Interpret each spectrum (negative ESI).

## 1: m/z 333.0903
71.9918:4 74.0063:100[C2H4NS-] 192.0550:15[C9H8N2O3-•]
Call: [M-H]- of C16H18N2O4S; probably Penicillin G, CC1(C)SC2C(NC(=O)Cc3ccccc3)C(=O)N2C1C(=O)O or a near isomer. Likely class: Peptidomimetics. (p = 0.86). Observed at 126 s.
Ranked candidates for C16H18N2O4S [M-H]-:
  Penicillin G, CC1(C)SC2C(NC(=O)Cc3ccccc3)C(=O)N2C1C(=O)O (86%)
  not listed (14%)

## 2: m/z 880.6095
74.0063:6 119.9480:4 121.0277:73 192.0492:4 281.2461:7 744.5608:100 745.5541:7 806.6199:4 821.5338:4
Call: Ion formula probably C49H87NO10P-. A better scan would help confirm this. Observed at 126 s.

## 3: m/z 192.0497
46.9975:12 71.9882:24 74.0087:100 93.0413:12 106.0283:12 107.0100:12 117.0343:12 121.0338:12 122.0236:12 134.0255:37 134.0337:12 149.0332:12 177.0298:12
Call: The ion is C10H10NOS-. A better scan would help confirm this. Some main peaks are unassigned, so the spectrum may be mixed. Observed at 128 s.

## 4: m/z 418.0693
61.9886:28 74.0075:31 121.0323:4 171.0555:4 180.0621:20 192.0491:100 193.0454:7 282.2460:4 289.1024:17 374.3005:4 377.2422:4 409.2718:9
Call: Formula candidates: C16H15F3N3O5S-, score 0.36. Observed at 128 s.

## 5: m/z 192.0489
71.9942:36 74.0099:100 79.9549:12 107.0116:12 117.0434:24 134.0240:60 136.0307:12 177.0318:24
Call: The ion is C10H10NOS-. A better scan would help confirm this. Some main peaks are unassigned, so the spectrum may be mixed. Observed at 129 s.

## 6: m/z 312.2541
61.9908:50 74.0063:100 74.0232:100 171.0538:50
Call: The ion is C18H34NO3-. Some main peaks are unassigned, so the spectrum may be mixed. Observed at 129 s.

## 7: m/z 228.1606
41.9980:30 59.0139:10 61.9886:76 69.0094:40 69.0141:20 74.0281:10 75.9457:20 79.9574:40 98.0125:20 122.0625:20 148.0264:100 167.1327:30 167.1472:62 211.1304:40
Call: Fragments with one fitting formula: 59.0139 C2H3O2-. Observed at 130 s.

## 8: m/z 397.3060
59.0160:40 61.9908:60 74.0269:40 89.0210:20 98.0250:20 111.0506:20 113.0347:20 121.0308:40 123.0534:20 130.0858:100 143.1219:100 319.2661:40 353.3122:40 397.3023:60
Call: Fragments with one fitting formula: 113.0347 C4H5N2O2-, 98.0250 C4H4NO2-. The spectrum may be mixed. Observed at 130 s.

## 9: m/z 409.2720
59.0095:3 78.9567:3 110.9840:15[CH4O4P-] 152.9891:3 192.0433:6 377.2451:15[C19H38O5P-] 409.2691:100[C20H42O6P- (precursor)]
Call: C20H42O6P-; most likely C20H43O6P as [M-H]-. No structure assigned. (p = 0.71). Observed at 130 s.
Ranked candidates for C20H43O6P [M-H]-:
  mlpa(O-16:0), CCCCCCCCCCCCCCCCOCC(O)COP(=O)(O)OC (41%)
  CCCCCCCCCCCCCCCCOCC(CO)OP(=O)(O)OC (in silico) (3%)
  not listed (56%)

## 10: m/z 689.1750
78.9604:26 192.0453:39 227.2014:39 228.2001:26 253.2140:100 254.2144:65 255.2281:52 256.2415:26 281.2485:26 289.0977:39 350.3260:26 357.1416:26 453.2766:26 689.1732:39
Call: The ion is C32H34N4NaO8S2-. This ion alone may not settle the call. The spectrum may be mixed. Observed at 133 s.

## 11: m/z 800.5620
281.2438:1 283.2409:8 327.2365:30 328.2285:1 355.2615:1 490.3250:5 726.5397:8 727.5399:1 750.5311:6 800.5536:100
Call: Ion formula probably C47H79NO7P-. A better scan would help confirm this. Observed at 136 s.

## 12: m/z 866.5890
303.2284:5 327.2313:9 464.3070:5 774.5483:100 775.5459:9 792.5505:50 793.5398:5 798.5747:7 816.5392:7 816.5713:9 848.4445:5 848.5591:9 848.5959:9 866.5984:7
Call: Ion formula probably C48H85NO10P-. A better scan would help confirm this. Observed at 136 s.

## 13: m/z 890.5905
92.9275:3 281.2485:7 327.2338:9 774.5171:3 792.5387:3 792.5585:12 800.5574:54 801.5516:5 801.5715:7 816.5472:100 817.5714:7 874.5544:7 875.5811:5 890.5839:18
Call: Ion formula probably C50H85NO10P-. Observed at 137 s.

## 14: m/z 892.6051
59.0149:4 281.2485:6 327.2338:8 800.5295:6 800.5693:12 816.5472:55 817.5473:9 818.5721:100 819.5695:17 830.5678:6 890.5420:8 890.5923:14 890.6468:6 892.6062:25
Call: Tentatively the lipid PC 40:7 (C48H82NO8P, [M+CH3COO]-). The selected precursor is its M+2 isotope peak. (p = 0.58). Observed at 137 s.

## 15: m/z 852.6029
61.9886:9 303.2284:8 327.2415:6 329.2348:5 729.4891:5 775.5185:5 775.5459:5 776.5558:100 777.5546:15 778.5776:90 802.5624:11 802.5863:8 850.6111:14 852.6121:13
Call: Ion formula probably C48H85NO9P-. The selected precursor is its M+2 isotope peak. (p = 0.69). Observed at 137 s.

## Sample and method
Organism: Homo sapiens
MS platform: ABI Sciex 6600 TripleTOF
Study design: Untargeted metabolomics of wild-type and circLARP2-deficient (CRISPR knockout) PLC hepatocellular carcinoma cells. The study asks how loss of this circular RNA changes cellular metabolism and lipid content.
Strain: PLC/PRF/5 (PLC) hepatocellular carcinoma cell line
Material: Cultured cells
Genotype: wild type
Run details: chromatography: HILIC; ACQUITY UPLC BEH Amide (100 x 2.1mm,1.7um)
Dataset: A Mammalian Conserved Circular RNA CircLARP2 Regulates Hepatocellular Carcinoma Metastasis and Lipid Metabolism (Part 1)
